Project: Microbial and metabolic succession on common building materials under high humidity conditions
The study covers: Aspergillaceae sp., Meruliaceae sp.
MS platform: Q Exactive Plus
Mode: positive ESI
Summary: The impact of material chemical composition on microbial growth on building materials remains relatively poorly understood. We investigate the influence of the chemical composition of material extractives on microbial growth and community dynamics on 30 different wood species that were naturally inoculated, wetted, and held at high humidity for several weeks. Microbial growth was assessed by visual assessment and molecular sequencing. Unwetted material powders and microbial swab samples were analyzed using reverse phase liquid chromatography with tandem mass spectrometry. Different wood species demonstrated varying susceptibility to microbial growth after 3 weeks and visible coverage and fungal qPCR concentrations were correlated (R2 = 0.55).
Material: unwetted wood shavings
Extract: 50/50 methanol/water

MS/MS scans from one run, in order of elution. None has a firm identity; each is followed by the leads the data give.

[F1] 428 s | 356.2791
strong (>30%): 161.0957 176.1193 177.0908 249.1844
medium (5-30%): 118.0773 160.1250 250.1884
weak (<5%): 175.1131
Tentatively 1,4-bis(2-tert-butylperoxypropan-2-yl)benzene, CC(C)(C)OOC(C)(C)c1ccc(C(C)(C)OOC(C)(C)C)cc1 (C20H34O4, [M+NH4]+). Estimated probability 0.57.
Fragment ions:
  118.0773 = C9H10+•
  161.0957 = C11H13O+
  176.1193 = C12H16O+•
  177.0908 = C11H13O2+
Structure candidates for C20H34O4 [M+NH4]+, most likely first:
  0.57 1,4-bis(2-tert-butylperoxypropan-2-yl)benzene, CC(C)(C)OOC(C)(C)c1ccc(C(C)(C)OOC(C)(C)C)cc1
  0.43 not listed

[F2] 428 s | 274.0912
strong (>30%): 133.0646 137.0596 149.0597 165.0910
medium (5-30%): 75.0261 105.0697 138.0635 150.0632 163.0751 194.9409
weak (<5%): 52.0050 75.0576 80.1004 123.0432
Likely formula C11H12O7 ([M+NH4]+, ion C11H16NO7+). Estimated probability 0.77.
Fragment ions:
  105.0697 = C8H9+
  123.0432 = C7H7O2+
  133.0646 = C9H9O+
  137.0596 = C8H9O2+
  149.0597 = C9H9O2+
  163.0751 = C10H11O2+
  165.0910 = C10H13O2+

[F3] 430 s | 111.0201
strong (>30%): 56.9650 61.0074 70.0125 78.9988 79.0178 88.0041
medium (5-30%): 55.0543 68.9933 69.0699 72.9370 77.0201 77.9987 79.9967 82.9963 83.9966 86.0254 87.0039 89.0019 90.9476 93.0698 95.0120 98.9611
Formula: undetermined. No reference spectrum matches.

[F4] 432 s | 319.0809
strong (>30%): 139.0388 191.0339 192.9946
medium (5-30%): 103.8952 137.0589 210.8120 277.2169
Best ion formula, uncertain: C16H15O7+. Estimated probability 0.76.
Fragment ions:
  137.0589 = C8H9O2+
  139.0388 = C7H7O3+
  191.0339 = C10H7O4+

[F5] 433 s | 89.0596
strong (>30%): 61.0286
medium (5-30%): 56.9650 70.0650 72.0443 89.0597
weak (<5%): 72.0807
Precursor loses C2H4 to 61.0286. Small ions: 61.0286 C2H5O2+. Formula: undetermined. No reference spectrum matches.

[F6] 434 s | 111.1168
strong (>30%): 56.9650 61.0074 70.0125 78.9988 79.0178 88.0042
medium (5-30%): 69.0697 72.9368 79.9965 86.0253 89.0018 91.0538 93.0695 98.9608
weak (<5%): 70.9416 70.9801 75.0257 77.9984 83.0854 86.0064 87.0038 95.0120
The ion is C8H15+. This scan alone may not settle the call. Much of the strong signal is not assigned to this ion.

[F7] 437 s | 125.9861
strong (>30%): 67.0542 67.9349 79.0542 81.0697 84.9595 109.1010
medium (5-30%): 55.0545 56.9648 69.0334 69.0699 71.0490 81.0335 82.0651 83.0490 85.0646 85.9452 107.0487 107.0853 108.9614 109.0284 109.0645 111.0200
Formula: undetermined. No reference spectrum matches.

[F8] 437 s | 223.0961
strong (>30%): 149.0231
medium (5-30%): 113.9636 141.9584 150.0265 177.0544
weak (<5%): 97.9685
Tentatively Diethyl phthalate, CCOC(=O)c1ccccc1C(=O)OCC (C12H14O4, [M+H]+). Estimated probability 0.63.
Fragment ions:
  149.0231 = C8H5O3+
  177.0544 = C10H9O3+
Structure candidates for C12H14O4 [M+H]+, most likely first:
  0.63 Diethyl phthalate, CCOC(=O)c1ccccc1C(=O)OCC
  0.37 not listed

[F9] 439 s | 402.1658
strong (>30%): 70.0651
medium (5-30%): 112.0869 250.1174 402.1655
Best ion formula, uncertain: C20H24N3O6+. Estimated probability 0.72.
Fragment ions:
  70.0651 = C4H8N+
  112.0869 = C5H10N3+
  250.1174 = C12H16N3O3+
  402.1655 = C20H24N3O6+ precursor

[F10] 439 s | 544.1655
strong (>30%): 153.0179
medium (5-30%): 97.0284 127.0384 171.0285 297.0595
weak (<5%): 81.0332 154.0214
[M+NH4]+ of C23H26O14; a weak lead is COc1cc(C(=O)OC2OC(COC(=O)c3cc(O)c(O)c(O)c3)C(O)C(O)C2O)cc(OC)c1OC or something close to it. Class: Tannins. Estimated probability 0.62.
Fragment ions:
  97.0284 = C5H5O2+
  127.0384 = C6H7O3+
  153.0179 = C7H5O4+
  171.0285 = C7H7O5+
  297.0595 = C13H13O8+
Structure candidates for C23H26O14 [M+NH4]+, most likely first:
  0.62 COc1cc(C(=O)OC2OC(COC(=O)c3cc(O)c(O)c(O)c3)C(O)C(O)C2O)cc(OC)c1OC
  0.38 not listed

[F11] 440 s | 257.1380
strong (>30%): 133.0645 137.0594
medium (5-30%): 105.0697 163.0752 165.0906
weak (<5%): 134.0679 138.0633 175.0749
Tentatively 2-[4-(3-Hydroxypropyl)-2-methoxyphenoxy]-1,3-propanediol, COc1cc(CCCO)ccc1OC(CO)CO (C13H20O5, [M+H]+). Estimated probability 0.65.
Fragment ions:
  105.0697 = C8H9+
  133.0645 = C9H9O+
  137.0594 = C8H9O2+
  163.0752 = C10H11O2+
  165.0906 = C10H13O2+
Structure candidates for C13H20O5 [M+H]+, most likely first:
  0.65 2-[4-(3-Hydroxypropyl)-2-methoxyphenoxy]-1,3-propanediol, COc1cc(CCCO)ccc1OC(CO)CO
  0.35 not listed

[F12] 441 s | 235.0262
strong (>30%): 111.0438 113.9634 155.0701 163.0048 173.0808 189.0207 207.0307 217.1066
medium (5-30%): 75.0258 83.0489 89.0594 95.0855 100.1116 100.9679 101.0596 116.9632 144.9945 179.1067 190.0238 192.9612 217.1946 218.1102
Precursor loses CO to 207.0307, CH2O2 to 189.0207, SO3 to 155.0701. Small ions: 155.0701 C8H11O3+, 111.0438 C6H7O2+, 101.0596 C5H9O2+, 95.0855 C7H11+, 89.0594 C4H9O2+, 83.0489 C5H7O+. Possible markers: 89.0594 (polyethylene glycol unit). Formula: undetermined. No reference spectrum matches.

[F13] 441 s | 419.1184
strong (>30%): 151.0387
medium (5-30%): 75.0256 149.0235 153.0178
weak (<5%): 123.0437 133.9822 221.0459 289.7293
Best ion formula, uncertain: C17H23O12+. Estimated probability 0.77.
Fragment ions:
  149.0235 = C8H5O3+
  151.0387 = C8H7O3+
  153.0178 = C7H5O4+

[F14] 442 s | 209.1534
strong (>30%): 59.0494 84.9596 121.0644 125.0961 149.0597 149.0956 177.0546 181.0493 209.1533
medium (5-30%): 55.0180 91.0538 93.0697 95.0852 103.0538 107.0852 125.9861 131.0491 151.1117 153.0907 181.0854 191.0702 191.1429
The ion is C13H21O2+. Estimated probability 0.96.
Fragment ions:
  55.0180 = C3H3O+
  59.0494 = C3H7O+
  91.0538 = C7H7+
  93.0697 = C7H9+
  95.0852 = C7H11+
  103.0538 = C8H7+
  107.0852 = C8H11+
  121.0644 = C8H9O+
  125.0961 = C8H13O+
  149.0956 = C10H13O+
  151.1117 = C10H15O+
  153.0907 = C9H13O2+
  191.1429 = C13H19O+
  209.1533 = C13H21O2+ precursor
Structure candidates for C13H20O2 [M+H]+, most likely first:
  0.22 CC(=O)C=CC12OC1(C)CCCC2(C)C
  0.08 hydroxy-beta-ionone, CC(=O)C=CC1=C(C)CC(O)CC1(C)C
  0.70 not listed

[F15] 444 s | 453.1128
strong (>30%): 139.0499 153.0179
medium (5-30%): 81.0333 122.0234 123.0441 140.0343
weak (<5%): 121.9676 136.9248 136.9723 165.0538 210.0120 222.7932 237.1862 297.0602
Tentative formulas, best first: C19H21N2O11+, score 0.78. The first would be C19H20N2O11 as [M+H]+. Under C19H21N2O11+: peaks explained: 297.0602 C13H13O8+, 153.0179 C7H5O4+, 140.0343 C6H6NO3+, 139.0499 C6H7N2O2+, 123.0441 C7H7O2+, 122.0234 C6H4NO2+, 81.0333 C5H5O+. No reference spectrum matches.

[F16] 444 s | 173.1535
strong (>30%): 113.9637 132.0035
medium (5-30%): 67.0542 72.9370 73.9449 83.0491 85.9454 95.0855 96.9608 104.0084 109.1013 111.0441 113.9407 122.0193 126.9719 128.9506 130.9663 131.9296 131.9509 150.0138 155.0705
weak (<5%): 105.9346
Likely formula C10H20O2 ([M+H]+, ion C10H21O2+). Much of the strong signal is not assigned to this ion.

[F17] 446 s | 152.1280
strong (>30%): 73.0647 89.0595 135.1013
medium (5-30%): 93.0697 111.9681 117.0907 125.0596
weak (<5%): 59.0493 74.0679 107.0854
Tentatively 2-(2-Ethoxyethoxy)ethanol, CCOCCOCCO (C6H14O3, [M+NH4]+). Class: Organooxygen compounds. Estimated probability 0.54.
Fragment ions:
  59.0493 = C3H7O+
  73.0647 = C4H9O+
  89.0595 = C4H9O2+
  117.0907 = C6H13O2+
  135.1013 = C6H15O3+
Structure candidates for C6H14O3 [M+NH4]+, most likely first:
  0.54 2-(2-Ethoxyethoxy)ethanol, CCOCCOCCO
  0.46 not listed

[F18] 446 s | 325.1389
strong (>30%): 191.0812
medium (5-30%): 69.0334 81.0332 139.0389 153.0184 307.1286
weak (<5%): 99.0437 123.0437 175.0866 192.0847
Likely Quinoxalinedione + 2Methyl +, Cc1cc2[nH]c(=O)c(=O)n(CC(O)C(O)C(O)CO)c2cc1C (C15H20N2O6, [M+H]+). Class: Diazanaphthalenes. Estimated probability 0.82.
Fragment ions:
  69.0334 = C4H5O+
  81.0332 = C5H5O+
  139.0389 = C7H7O3+
  153.0184 = C7H5O4+
  175.0866 = C10H11N2O+
  191.0812 = C10H11N2O2+
  307.1286 = C15H19N2O5+
Structure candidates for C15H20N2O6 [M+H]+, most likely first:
  0.82 Quinoxalinedione + 2Methyl +, Cc1cc2[nH]c(=O)c(=O)n(CC(O)C(O)C(O)CO)c2cc1C
  0.18 not listed

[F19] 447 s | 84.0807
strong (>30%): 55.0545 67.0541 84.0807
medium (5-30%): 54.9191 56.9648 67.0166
The ion is C5H10N+.

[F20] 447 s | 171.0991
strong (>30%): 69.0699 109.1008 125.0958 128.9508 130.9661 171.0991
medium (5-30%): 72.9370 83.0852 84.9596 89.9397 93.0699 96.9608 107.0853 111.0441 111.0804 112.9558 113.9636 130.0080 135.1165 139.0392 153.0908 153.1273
The ion is C7H16NaO3+. This ion alone may not settle the call. Much of the strong signal is not assigned to this ion.

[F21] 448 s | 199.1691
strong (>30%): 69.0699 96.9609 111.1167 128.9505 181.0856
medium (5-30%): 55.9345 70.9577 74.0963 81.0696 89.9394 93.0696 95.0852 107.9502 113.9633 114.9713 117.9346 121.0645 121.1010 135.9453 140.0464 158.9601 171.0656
Likely formula C12H22O2 ([M+H]+, ion C12H23O2+). Much of the strong signal is not assigned to this ion.

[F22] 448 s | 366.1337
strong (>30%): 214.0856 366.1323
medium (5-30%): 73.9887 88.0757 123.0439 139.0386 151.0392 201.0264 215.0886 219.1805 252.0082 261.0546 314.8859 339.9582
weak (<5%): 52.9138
Best ion formula, uncertain: C21H20NO5+. Estimated probability 0.64.
Fragment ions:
  88.0757 = C4H10NO+
  123.0439 = C7H7O2+
  139.0386 = C7H7O3+
  151.0392 = C8H7O3+
  214.0856 = C13H12NO2+
  261.0546 = C17H9O3+
  366.1323 = C21H20NO5+ precursor
